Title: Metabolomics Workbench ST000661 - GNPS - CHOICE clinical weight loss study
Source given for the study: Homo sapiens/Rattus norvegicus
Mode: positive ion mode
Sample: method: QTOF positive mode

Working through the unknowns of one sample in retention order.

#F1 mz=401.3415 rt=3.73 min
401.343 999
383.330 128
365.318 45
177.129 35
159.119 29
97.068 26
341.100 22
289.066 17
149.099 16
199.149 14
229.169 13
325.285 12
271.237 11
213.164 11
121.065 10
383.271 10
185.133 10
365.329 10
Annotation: Fragment formulas: 383.330 C27H43O+, 213.164 C16H21+, 199.149 C15H19+. Likely formula C27H44O2 ([M+H]+, ion C27H45O2+).

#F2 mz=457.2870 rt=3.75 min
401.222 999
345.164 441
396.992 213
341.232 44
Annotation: Best ion formula, uncertain: C28H42O3P+. A better scan would help confirm this.

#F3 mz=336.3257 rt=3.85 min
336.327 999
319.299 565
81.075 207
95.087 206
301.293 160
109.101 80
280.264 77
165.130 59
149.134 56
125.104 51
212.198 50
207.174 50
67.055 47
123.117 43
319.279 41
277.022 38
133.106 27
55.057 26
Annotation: Neutral losses: NH3 to 319.299, C4H8 to 280.264. Likely formula C22H41NO ([M+H]+, ion C22H42NO+).

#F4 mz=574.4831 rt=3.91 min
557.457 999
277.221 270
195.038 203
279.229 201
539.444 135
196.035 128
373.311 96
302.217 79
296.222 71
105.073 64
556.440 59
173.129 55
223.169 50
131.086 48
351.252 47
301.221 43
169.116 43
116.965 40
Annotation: Neutral losses: NH3 to 557.457. Fragments: 557.457 C36H61O4+, 539.444 C36H59O3+, 373.311 C25H41O2+, 296.222 C17H30NO3+. Best ion formula, uncertain: C36H64NO4+.

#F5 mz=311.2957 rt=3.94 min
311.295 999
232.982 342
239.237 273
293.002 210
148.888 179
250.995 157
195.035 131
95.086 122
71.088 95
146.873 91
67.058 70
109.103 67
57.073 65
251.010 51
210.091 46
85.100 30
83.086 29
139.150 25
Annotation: Ion formula C20H39O2+; adduct and structure open. A better scan would help confirm this.

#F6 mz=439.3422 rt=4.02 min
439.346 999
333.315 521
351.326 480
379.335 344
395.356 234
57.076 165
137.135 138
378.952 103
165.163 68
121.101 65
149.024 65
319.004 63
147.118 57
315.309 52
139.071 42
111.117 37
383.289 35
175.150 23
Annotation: Small ions: 165.163 C12H21+, 121.101 C9H13+, 111.117 C8H15+. Formula: undetermined. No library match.

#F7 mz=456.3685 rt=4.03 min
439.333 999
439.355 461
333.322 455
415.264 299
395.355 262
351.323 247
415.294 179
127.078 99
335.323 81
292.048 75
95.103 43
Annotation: Ion formula C26H50NO5+; adduct and structure open. A better scan would help confirm this.

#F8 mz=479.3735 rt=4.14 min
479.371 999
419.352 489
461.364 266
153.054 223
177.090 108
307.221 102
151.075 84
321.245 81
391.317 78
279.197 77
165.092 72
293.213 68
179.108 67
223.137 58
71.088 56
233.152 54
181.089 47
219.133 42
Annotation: Neutral losses: H2O to 461.364, C2H4O2 to 419.352. Likely formula C29H50O5 ([M+H]+, ion C29H51O5+). A better scan would help confirm this.

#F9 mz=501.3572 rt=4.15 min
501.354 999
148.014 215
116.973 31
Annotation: Best ion formula, uncertain: C29H50NaO5+. Another ion of the same compound would help confirm this.

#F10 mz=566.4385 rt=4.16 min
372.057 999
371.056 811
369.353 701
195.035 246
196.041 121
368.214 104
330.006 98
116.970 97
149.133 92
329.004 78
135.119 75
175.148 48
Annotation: Best ion formula, uncertain: C33H60NO6+. A better scan would help confirm this. Some main peaks are unassigned, so the spectrum may be mixed.

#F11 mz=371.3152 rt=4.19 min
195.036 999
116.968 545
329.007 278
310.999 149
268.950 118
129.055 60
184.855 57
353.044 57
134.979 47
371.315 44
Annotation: Ion formula C22H43O4+; adduct and structure open. A better scan would help confirm this. Some main peaks are unassigned, so the spectrum may be mixed.

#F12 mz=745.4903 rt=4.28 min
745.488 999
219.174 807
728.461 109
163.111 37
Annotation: [M+NH4]+ of C44H61N3O6; best candidate, uncertain: CC(C)(C)c1cc(Cn2c(=O)n(Cc3cc(C(C)(C)C)c(O)c(C(C)(C)C)c3)c(=O)n(Cc3cc(C(C)(C)C)c(O)c(C(C)(C)C)c3)c2=O)ccc1O.
Chance of each structure for C44H61N3O6 [M+NH4]+: CC(C)(C)c1cc(Cn2c(=O)n(Cc3cc(C(C)(C)C)c(O)c(C(C)(C)C)c3)c(=O)n(Cc3cc(C(C)(C)C)c(O)c(C(C)(C)C)c3)c2=O)ccc1O, p=0.66; something else, p=0.34

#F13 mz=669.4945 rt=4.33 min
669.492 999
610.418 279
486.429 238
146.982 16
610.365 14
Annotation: Best ion formula, uncertain: C35H71N2NaO6P+. A better scan would help confirm this.

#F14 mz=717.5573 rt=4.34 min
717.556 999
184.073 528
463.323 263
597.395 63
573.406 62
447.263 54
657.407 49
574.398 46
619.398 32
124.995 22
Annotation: Likely formula C39H77N2O7P ([M+H]+, ion C39H78N2O7P+). A better scan would help confirm this.

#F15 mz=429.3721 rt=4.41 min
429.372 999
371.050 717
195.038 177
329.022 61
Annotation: Ion formula C29H49O2+; adduct and structure open. A better scan would help confirm this.

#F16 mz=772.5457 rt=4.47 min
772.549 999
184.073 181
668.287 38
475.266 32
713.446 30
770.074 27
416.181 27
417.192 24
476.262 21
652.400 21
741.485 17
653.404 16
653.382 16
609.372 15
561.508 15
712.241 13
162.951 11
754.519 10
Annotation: Best ion formula, uncertain: C42H79NO9P+. A better scan would help confirm this.

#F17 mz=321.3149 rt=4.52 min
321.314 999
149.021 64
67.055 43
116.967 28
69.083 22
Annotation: Best ion formula, uncertain: C22H41O+. A better scan would help confirm this.

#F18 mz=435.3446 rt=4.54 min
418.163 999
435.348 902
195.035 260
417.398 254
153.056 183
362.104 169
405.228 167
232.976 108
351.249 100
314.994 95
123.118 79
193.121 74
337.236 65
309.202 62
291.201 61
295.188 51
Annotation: Best ion formula, uncertain: C27H47O4+. A better scan would help confirm this. Some main peaks are unassigned, so the spectrum may be mixed.

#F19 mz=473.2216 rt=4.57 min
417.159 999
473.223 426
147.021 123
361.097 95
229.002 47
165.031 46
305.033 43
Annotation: Neutral losses: C4H8 to 417.159. Ranked ion formulas (unconfirmed): C23H39O6P2+ 0.36. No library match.

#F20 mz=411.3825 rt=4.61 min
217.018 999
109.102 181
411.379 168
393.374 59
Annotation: Best ion formula, uncertain: C26H51O3+. Another ion of the same compound would help confirm this. Some main peaks are unassigned, so the spectrum may be mixed.

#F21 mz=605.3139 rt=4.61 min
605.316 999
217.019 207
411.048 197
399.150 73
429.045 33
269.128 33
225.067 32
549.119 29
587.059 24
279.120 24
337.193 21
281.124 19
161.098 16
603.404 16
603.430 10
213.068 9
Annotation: Main product ions: 399.150 C19H29O5P2+, 225.067 C11H14O3P+, 217.019 C8H11O3P2+. [M+H]+ of C33H50O6P2; best candidate, uncertain: Bis (2,4-di-tert-butylphenyl) pentaerythritol diphosphite, CC(C)(C)c1ccc(OP2OCC3(CO2)COP(Oc2ccc(C(C)(C)C)cc2C(C)(C)C)OC3)c(C(C)(C)C)c1.

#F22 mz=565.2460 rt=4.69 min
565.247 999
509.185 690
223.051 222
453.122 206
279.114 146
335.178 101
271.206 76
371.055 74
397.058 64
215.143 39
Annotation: Neutral losses: C4H8 to 509.185. Main product ions: 509.185 C25H35O7P2+, 453.122 C21H27O7P2+, 223.051 C11H12O3P+. Best ion formula, uncertain: C29H43O7P2+.

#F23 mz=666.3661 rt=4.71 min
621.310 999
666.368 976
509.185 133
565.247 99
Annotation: Neutral losses: C2H7N to 621.310. Ranked ion formulas (unconfirmed): C29H57NNaO14+ 0.17. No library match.

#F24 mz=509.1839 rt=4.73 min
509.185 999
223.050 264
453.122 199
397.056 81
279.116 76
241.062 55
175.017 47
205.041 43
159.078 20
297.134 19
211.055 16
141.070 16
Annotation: Reads as metal adduct ion.

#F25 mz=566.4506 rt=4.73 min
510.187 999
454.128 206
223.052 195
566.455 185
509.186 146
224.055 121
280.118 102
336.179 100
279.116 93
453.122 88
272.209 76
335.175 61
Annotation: Best ion formula, uncertain: C30H65NO6P+.
